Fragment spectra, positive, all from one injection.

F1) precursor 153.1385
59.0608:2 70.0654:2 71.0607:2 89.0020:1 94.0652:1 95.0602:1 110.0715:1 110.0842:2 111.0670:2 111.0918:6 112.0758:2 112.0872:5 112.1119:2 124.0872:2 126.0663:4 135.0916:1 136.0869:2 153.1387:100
Ion formula probably C9H17N2+. Observed at 7.8 min.

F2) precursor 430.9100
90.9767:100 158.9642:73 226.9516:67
Likely inorganic or metal-containing ion. (p = 0.80). Observed at 7.9 min.

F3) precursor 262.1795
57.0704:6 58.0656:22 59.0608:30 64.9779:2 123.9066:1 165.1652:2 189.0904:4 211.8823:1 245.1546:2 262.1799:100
Ion formula C16H24NO2+; adduct and structure open. A better scan would help confirm this. (p = 0.97). Observed at 7.9 min.
Annotated peaks: 57.0704 C4H9+ | 58.0656 C3H8N+ | 189.0904 C12H13O2+ loss of C4H11N | 245.1546 C16H21O2+ loss of NH3 | 262.1799 C16H24NO2+ precursor

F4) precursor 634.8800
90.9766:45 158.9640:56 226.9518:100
Likely inorganic or metal-containing ion. (p = 0.80). Observed at 7.9 min.

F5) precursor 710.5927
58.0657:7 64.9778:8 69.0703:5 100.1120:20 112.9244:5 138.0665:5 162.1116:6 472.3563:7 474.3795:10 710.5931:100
Ion formula probably C42H80NO7+. (p = 0.51). Observed at 7.9 min.
Annotated peaks: 58.0657 C3H8N+ | 69.0703 C5H9+ | 100.1120 C6H14N+ | 162.1116 C7H16NO3+ | 474.3795 C26H52NO6+ | 710.5931 C42H80NO7+ precursor

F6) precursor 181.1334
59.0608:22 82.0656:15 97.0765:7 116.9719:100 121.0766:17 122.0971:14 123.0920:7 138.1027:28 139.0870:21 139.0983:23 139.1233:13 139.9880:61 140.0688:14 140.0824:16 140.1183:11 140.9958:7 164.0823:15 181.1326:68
Ion formula probably C10H17N2O+. This spectrum alone may not be enough to confirm it. Observed at 7.9 min.

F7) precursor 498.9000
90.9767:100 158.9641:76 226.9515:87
Reads as salt cluster ion (C7H3O10F6Na6+). (p = 0.96). Observed at 8.0 min.

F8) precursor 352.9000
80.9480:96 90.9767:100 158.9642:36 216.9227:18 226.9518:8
Likely inorganic or metal-containing ion. (p = 0.80). Observed at 8.0 min.

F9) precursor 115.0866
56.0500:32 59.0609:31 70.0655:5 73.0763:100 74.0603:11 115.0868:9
Likely formula C5H10N2O ([M+H]+, ion C5H11N2O+). (p = 0.90). Observed at 8.0 min.
Annotated peaks: 56.0500 C3H6N+ loss of C2H5NO | 59.0609 C2H7N2+ loss of C3H4O | 70.0655 C4H8N+ loss of CH3NO | 73.0763 C3H9N2+ loss of C2H2O | 74.0603 C3H8NO+ loss of C2H3N | 115.0868 C5H11N2O+ precursor
Structure candidates for C5H10N2O [M+H]+, most likely first: N-(1-aminopropylidene)acetamide, CCC(N)=NC(C)=O: 0.10 | N-ethanimidoyl-N-methylacetamide, CC(=N)N(C)C(C)=O: 0.05 | something else: 0.85

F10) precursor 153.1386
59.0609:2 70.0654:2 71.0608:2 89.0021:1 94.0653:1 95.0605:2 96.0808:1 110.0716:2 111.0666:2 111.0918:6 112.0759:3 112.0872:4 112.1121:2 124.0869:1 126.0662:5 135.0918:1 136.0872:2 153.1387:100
Ion formula probably C9H17N2+. Observed at 8.0 min.

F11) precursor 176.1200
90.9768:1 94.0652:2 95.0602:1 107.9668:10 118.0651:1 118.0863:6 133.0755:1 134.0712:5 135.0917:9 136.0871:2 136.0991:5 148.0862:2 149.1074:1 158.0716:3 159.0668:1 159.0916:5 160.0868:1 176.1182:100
Ion formula probably C10H14N3+. (p = 0.89). Observed at 8.0 min.
Annotated peaks: 94.0652 C6H8N+ loss of C4H6N2 | 95.0602 C5H7N2+ loss of C5H7N | 118.0651 C8H8N+ loss of C2H6N2 | 133.0755 C8H9N2+ loss of C2H5N | 134.0712 C7H8N3+ loss of C3H6 | 135.0917 C8H11N2+ loss of C2H3N | 136.0871 C7H10N3+ loss of C3H4 | 136.0991 C8H12N2+• | 148.0862 C8H10N3+ loss of C2H4 | 149.1074 C9H13N2+ loss of HCN | 159.0916 C10H11N2+ loss of NH3 | 160.0868 C9H10N3+ loss of CH4 | 176.1182 C10H14N3+ precursor

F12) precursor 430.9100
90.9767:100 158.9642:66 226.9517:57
Likely inorganic or metal-containing ion. (p = 0.80). Observed at 8.0 min.

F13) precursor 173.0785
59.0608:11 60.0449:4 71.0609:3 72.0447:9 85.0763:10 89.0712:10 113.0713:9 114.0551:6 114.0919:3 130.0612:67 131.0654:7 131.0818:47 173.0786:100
Low-mass fragments fit 131.0818 C5H11N2O2+, 114.0551 C5H8NO2+, 113.0713 C5H9N2O+. Observed at 8.0 min.

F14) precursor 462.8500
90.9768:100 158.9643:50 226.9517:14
Reads as salt cluster ion (C4H8O10Cl2Na6K+). (p = 0.87). Observed at 8.0 min.

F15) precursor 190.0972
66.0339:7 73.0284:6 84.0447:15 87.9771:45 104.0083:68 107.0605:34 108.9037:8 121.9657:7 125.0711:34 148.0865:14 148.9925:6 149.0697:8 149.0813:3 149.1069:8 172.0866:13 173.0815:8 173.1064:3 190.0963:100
Ion formula probably C10H12N3O+. Observed at 8.0 min.

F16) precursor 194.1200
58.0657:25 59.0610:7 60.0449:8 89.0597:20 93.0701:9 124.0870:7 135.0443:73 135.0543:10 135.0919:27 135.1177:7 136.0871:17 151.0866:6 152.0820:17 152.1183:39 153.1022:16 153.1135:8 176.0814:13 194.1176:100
Likely formula C11H15NO2 ([M+H]+, ion C11H16NO2+). Observed at 8.1 min.

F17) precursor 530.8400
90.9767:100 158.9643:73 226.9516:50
Reads as salt cluster ion (C5H9O12Cl2Na7K+). (p = 0.85). Observed at 8.1 min.

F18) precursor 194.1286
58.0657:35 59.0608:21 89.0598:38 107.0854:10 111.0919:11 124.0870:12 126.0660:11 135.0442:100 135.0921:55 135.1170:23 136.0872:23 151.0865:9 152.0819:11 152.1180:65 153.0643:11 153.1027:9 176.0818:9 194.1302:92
Likely formula C10H15N3O ([M+H]+, ion C10H16N3O+). A better scan would help confirm this. (p = 0.79). Observed at 8.1 min.
Annotated peaks: 58.0657 C3H8N+ | 59.0608 C2H7N2+ | 107.0854 C8H11+ loss of C2H5N3O | 111.0919 C6H11N2+ loss of C4H5NO | 124.0870 C6H10N3+ loss of C4H6O | 126.0660 C5H8N3O+ loss of C5H8 | 135.0921 C8H11N2+ loss of C2H5NO | 136.0872 C7H10N3+ loss of C3H6O | 151.0865 C8H11N2O+ loss of C2H5N | 152.0819 C7H10N3O+ loss of C3H6 | 152.1180 C8H14N3+ loss of C2H2O | 153.1027 C8H13N2O+ loss of C2H3N | 194.1302 C10H16N3O+ precursor

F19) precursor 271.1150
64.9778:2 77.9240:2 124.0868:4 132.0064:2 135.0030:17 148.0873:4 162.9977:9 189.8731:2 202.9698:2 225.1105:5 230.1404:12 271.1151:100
Precursor loses CH2O2 to 225.1105. Low-mass fragments fit 124.0868 C6H10N3+. Observed at 8.1 min.

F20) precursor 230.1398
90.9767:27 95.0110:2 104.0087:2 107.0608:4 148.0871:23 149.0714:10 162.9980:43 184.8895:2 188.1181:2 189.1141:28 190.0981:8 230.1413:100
Ion formula probably C12H16N5+. Observed at 8.1 min.

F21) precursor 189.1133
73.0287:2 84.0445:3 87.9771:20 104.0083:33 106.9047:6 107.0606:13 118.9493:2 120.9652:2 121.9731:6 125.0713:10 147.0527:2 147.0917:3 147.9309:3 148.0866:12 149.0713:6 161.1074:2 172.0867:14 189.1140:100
Ion formula probably C10H13N4+. May be an in-source fragment. Observed at 8.1 min.

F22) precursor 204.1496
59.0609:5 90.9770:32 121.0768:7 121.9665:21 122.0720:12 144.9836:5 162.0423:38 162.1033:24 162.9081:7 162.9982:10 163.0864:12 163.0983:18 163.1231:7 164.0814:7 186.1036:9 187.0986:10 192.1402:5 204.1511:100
Precursor loses C3H6 to 162.1033. Low-mass fragments fit 163.1231 C10H15N2+, 59.0609 C2H7N2+. Observed at 8.1 min.

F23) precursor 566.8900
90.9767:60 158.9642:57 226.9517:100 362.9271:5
Likely inorganic or metal-containing ion. (p = 0.80). Observed at 8.1 min.

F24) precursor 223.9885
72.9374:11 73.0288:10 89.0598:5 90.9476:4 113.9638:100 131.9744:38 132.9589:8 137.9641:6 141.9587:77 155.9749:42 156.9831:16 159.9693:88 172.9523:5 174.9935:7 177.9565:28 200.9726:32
Likely inorganic or metal-containing ion. (p = 0.80). Observed at 8.4 min.

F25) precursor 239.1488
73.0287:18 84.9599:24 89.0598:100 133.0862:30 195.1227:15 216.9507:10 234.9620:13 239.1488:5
Likely pentaethylene glycol, OCCOCCOCCOCCOCCO or a close isomer (C10H22O6, [M+H]+). Likely class: Organooxygen compounds. (p = 0.82). Observed at 8.4 min.
Annotated peaks: 73.0287 C3H5O2+ | 89.0598 C4H9O2+ | 133.0862 C6H13O3+ | 195.1227 C8H19O5+ loss of C2H4O | 239.1488 C10H23O6+ precursor
Structure candidates for C10H22O6 [M+H]+, most likely first: pentaethylene glycol, OCCOCCOCCOCCOCCO: 0.43 | something else: 0.57

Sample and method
Source given for the study: environmental samples
Mass spectrometer: Q Exactive
Study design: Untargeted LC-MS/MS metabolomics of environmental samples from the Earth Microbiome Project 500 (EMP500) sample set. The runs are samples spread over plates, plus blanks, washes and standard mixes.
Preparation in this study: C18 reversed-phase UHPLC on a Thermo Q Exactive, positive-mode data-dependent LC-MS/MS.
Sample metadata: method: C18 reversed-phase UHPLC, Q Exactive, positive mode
Dataset: EMP 500 Metabolomics
Keywords: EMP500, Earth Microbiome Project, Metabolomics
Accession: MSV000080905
